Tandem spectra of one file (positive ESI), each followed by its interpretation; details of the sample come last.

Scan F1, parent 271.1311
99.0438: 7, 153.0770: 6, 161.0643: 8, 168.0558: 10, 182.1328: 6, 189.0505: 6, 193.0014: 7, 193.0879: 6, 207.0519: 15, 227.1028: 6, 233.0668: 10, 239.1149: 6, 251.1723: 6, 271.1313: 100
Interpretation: Best ion formula, uncertain: C15H20NaO3+. This scan alone may not settle the call. RT 158 s.

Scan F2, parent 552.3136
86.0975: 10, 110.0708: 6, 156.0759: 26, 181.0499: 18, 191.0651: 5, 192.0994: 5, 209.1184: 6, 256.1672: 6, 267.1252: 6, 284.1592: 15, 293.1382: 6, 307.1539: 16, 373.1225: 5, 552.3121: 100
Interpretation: Best ion formula, uncertain: C25H42N7O7+. This scan alone may not settle the call. Confidence 0.78. RT 158 s.
Peak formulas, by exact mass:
- 110.0708 = C5H8N3+
- 156.0759 = C6H10N3O2+
- 191.0651 = C6H11N2O5+
- 192.0994 = C7H10N7+
- 267.1252 = C17H17NO2+•
- 284.1592 = C13H22N3O4+
- 307.1539 = C17H23O5+
- 552.3121 = precursor

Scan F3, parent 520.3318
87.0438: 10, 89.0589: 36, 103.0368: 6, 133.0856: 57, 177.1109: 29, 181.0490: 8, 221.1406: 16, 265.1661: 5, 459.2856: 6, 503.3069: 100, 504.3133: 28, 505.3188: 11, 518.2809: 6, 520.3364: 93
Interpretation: Fragments with one fitting formula: 89.0589 C4H9O2+, 87.0438 C4H7O2+. Possible markers: 89.0589 (polyethylene glycol unit). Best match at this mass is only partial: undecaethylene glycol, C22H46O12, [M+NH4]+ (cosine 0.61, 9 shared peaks). RT 158 s.

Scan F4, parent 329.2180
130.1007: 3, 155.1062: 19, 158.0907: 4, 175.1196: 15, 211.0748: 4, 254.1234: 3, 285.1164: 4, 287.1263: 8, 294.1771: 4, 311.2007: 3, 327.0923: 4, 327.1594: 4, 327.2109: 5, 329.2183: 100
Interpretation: Best ion formula, uncertain: C15H29N4O4+. This scan alone may not settle the call. RT 160 s.

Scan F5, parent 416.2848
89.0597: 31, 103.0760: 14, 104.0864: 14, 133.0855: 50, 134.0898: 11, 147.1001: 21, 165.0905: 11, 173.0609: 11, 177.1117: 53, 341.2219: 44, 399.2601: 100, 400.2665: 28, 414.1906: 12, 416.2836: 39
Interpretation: Best ion formula, uncertain: C18H42NO9+. Another ion of the same compound would help confirm this. Confidence 0.67. RT 160 s.
Peak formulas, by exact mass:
- 89.0597 = C4H9O2+
- 103.0760 = C5H11O2+
- 165.0905 = C10H13O2+
- 399.2601 = C18H39O9+ loss of NH3
- 416.2836 = precursor

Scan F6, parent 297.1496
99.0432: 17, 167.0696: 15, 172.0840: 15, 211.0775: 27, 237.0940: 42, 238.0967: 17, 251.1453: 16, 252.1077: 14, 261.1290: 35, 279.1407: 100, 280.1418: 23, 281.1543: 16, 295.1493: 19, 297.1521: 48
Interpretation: Best ion formula, uncertain: C19H21O3+. This scan alone may not settle the call. RT 160 s.

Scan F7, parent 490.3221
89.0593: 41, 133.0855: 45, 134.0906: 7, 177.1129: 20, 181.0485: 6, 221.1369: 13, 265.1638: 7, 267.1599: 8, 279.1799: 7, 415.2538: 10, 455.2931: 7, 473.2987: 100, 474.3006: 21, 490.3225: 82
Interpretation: Best ion formula, uncertain: C21H48NO11+. Another ion of the same compound would help confirm this. RT 162 s.

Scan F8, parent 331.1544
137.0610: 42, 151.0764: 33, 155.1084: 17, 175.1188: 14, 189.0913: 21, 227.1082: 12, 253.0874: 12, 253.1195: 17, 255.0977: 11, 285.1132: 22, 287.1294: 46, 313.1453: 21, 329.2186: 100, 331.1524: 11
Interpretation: Composition C19H23O5+; not identified further. This scan alone may not settle the call. RT 162 s.

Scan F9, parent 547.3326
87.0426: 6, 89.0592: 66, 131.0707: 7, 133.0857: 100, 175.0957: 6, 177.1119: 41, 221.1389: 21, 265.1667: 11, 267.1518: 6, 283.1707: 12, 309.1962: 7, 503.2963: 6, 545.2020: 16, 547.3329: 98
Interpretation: [M+H]+ of C24H50O13; best candidate, uncertain: dodecaethylene glycol, OCCOCCOCCOCCOCCOCCOCCOCCOCCOCCOCCOCCO. Likely class: Organooxygen compounds. Confidence 0.70. RT 163 s.
Possible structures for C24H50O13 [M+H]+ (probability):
- dodecaethylene glycol, OCCOCCOCCOCCOCCOCCOCCOCCOCCOCCOCCOCCO (0.70)
- none of these (0.30)
Peak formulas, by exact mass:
- 89.0592 = C4H9O2+
- 131.0707 = C6H11O3+
- 175.0957 = C8H15O4+
- 221.1389 = C10H21O5+
- 547.3329 = precursor

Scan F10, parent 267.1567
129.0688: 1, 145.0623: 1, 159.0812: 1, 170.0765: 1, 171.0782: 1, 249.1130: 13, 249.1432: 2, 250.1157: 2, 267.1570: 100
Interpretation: Best ion formula, uncertain: C13H24NaO4+. This scan alone may not settle the call. RT 165 s.

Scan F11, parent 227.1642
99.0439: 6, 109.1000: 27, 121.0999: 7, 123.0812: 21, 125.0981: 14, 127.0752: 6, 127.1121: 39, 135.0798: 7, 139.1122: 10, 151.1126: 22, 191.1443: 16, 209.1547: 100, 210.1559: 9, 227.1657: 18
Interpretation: Composition C13H23O3+; not identified further. This scan alone may not settle the call. RT 165 s.

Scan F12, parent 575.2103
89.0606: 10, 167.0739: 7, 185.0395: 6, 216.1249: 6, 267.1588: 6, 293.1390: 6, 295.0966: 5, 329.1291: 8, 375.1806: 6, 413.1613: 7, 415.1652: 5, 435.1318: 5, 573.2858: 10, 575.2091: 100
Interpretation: Best ion formula, uncertain: C27H36NaO12+. This scan alone may not settle the call. RT 166 s.

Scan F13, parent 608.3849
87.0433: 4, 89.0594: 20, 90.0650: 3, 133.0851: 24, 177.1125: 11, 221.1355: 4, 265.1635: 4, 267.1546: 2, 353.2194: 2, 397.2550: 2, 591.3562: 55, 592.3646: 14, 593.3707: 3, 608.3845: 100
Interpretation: Likely HO-PEG13-OH, OCCOCCOCCOCCOCCOCCOCCOCCOCCOCCOCCOCCOCCO (C26H54O14, [M+NH4]+). Likely class: Organooxygen compounds. Confidence 0.83. RT 166 s.
Possible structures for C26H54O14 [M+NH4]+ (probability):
- HO-PEG13-OH, OCCOCCOCCOCCOCCOCCOCCOCCOCCOCCOCCOCCOCCO (0.83)
- none of these (0.17)
Peak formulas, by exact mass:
- 87.0433 = C4H7O2+
- 89.0594 = C4H9O2+
- 265.1635 = C12H25O6+
- 591.3562 = C26H55O14+ loss of NH3
- 608.3845 = precursor

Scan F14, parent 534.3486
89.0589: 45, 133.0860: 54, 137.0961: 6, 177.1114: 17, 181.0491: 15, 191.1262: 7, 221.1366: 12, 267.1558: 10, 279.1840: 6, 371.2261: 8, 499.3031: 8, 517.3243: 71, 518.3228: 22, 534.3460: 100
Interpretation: Best ion formula, uncertain: C23H52NO12+. This scan alone may not settle the call. Confidence 0.87. RT 167 s.
Possible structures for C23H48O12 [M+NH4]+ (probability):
- COCCOCCOCCOCCOCCOCCOCCOCCOCCOCCOCCO (0.30)
- OCCOCCCOCCOCCOCCOCCOCCOCCOCCOCCOCCO (in silico) (0.05)
- OCCCOCCOCCOCCOCCOCCOCCOCCOCCOCCOCCO (0.03)
- none of these (0.62)
Peak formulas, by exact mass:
- 89.0589 = C4H9O2+
- 137.0961 = C9H13O+
- 181.0491 = C9H9O4+
- 371.2261 = C16H35O9+
- 534.3460 = precursor

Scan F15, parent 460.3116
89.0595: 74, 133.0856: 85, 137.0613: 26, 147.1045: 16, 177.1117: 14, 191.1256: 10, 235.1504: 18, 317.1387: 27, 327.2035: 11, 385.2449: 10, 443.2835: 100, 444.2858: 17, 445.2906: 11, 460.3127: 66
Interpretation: Losses from the precursor: NH3 to 443.2835. Fragments with one fitting formula: 89.0595 C4H9O2+. Possible markers: 89.0595 (polyethylene glycol unit). RT 168 s.

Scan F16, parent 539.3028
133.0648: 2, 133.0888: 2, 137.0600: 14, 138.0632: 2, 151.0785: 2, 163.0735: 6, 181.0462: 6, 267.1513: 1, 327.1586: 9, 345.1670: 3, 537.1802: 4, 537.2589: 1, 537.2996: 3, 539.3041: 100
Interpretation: Best ion formula, uncertain: C23H48NaO12+. Another ion of the same compound would help confirm this. RT 169 s.

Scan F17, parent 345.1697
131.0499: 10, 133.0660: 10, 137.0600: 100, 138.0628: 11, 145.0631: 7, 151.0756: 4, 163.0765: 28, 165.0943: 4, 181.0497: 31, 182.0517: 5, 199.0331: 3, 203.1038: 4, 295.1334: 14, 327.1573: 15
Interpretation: Composition C20H25O5+; not identified further. This scan alone may not settle the call. Confidence 0.98. RT 170 s.
Possible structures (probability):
- 3,4-Divanillyltetrahydrofuran, COc1cc(CC2COCC2Cc2ccc(O)c(OC)c2)ccc1O as [M+H]+ (0.07)
- Secoisolariciresinol, COc1cc(CC(CO)C(CO)Cc2ccc(O)c(OC)c2)ccc1O as [M+H-H2O]+ (0.05)
- none of these (0.88)
Peak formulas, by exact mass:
- 131.0499 = C9H7O+
- 137.0600 = C8H9O2+
- 151.0756 = C9H11O2+
- 181.0497 = C9H9O4+
- 295.1334 = C19H19O3+ loss of CH6O2
- 327.1573 = C20H23O4+ loss of H2O

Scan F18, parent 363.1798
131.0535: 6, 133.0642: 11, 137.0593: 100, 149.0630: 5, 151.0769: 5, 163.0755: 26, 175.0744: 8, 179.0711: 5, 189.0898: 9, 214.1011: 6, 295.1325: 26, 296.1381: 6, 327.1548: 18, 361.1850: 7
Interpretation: Tentatively Secoisolariciresinol, COc1cc(CC(CO)C(CO)Cc2ccc(O)c(OC)c2)ccc1O or a related isomer (C20H26O6, [M+H]+). This scan alone may not settle the call. Confidence 0.52. RT 170 s.
Possible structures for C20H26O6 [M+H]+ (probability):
- Secoisolariciresinol, COc1cc(CC(CO)C(CO)Cc2ccc(O)c(OC)c2)ccc1O (0.32)
- Tetrahydrodehydrodiconiferyl alcohol, COc1cc(CC(CO)c2cc(CCCO)cc(OC)c2O)ccc1O (0.11)
- COc1cc(CC(CO)C(CO)Cc2ccc(O)c(CO)c2)ccc1O (0.06)
- none of these (0.51)
Peak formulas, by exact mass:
- 133.0642 = C9H9O+
- 137.0593 = C8H9O2+
- 163.0755 = C10H11O2+
- 175.0744 = C11H11O2+
- 295.1325 = C19H19O3+ loss of CH8O3

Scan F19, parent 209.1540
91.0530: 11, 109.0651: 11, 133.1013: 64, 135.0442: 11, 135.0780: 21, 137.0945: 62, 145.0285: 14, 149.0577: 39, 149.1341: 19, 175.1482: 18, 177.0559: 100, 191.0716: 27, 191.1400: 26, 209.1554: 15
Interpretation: Composition C13H21O2+; not identified further. This scan alone may not settle the call. RT 170 s.

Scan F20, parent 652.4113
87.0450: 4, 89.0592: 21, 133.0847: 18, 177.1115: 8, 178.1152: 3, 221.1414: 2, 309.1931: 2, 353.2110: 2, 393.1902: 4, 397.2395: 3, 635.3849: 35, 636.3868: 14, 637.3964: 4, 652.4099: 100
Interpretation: Likely HO-PEG14-OH, OCCOCCOCCOCCOCCOCCOCCOCCOCCOCCOCCOCCOCCOCCO (C28H58O15, [M+NH4]+). This scan alone may not settle the call. Confidence 0.78. RT 171 s.
Possible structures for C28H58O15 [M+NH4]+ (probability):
- HO-PEG14-OH, OCCOCCOCCOCCOCCOCCOCCOCCOCCOCCOCCOCCOCCOCCO (0.78)
- none of these (0.22)
Peak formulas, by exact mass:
- 89.0592 = C4H9O2+
- 353.2110 = C23H29O3+
- 635.3849 = C28H59O15+ loss of NH3
- 652.4099 = precursor

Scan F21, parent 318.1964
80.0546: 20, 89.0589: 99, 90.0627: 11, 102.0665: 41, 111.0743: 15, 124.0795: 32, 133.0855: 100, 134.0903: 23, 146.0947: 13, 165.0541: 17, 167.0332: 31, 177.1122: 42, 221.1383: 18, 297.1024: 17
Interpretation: Fragments with one fitting formula: 89.0589 C4H9O2+. Possible markers: 89.0589 (polyethylene glycol unit). RT 171 s.

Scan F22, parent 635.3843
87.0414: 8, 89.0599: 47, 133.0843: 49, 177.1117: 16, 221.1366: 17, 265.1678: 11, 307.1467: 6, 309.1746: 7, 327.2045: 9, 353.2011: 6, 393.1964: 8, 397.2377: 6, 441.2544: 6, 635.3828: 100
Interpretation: Composition C28H59O15+; not identified further. This scan alone may not settle the call. RT 173 s.

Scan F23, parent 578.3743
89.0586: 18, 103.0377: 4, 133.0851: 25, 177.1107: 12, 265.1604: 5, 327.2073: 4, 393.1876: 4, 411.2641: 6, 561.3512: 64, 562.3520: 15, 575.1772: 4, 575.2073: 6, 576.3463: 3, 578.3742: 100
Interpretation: Best ion formula, uncertain: C25H56NO13+. This scan alone may not settle the call. RT 173 s.

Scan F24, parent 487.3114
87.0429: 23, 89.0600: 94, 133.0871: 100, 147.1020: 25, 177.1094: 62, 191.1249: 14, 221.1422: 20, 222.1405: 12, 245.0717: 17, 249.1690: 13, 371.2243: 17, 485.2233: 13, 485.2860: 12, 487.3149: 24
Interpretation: Composition C22H47O11+; not identified further. This scan alone may not settle the call. RT 173 s.

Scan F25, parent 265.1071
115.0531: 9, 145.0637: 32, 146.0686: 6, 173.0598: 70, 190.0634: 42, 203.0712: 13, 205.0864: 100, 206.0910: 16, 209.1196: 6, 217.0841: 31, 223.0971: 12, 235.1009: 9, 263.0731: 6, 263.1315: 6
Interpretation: Composition C14H17O5+; not identified further. This scan alone may not settle the call. Confidence 0.96. RT 174 s.
Peak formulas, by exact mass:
- 145.0637 = C10H9O+
- 173.0598 = C11H9O2+ loss of C3H8O3
- 205.0864 = C12H13O3+ loss of C2H4O2
- 223.0971 = C12H15O4+ loss of C2H2O

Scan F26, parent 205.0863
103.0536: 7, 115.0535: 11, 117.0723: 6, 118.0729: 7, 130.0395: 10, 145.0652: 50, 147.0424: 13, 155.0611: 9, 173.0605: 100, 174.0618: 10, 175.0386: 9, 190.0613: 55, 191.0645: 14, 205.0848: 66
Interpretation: Composition C12H13O3+; not identified further. This scan alone may not settle the call. Confidence 0.98. RT 175 s.
Peak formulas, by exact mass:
- 103.0536 = C8H7+
- 115.0535 = C9H7+ loss of C3H6O3
- 145.0652 = C10H9O+ loss of C2H4O2
- 173.0605 = C11H9O2+ loss of CH4O
- 175.0386 = C10H7O3+ loss of C2H6
- 190.0613 = C11H10O3+•
- 205.0848 = precursor

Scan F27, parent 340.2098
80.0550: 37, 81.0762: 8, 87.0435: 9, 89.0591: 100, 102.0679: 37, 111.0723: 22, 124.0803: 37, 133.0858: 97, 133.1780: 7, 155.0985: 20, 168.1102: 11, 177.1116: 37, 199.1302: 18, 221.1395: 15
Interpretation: Fragments with one fitting formula: 89.0591 C4H9O2+, 87.0435 C4H7O2+. Possible markers: 89.0591 (polyethylene glycol unit). RT 176 s.

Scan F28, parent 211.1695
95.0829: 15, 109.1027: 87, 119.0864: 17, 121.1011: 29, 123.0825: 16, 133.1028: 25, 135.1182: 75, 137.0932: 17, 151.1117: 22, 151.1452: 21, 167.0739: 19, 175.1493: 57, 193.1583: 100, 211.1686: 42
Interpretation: Composition C13H23O2+; not identified further. This scan alone may not settle the call. RT 177 s.

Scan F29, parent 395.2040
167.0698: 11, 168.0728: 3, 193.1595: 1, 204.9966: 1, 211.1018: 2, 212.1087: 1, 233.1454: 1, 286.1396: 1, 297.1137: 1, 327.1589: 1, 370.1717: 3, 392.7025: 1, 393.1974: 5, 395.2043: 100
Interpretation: Composition C19H32NaO7+; not identified further. Another ion of the same compound would help confirm this. RT 177 s.
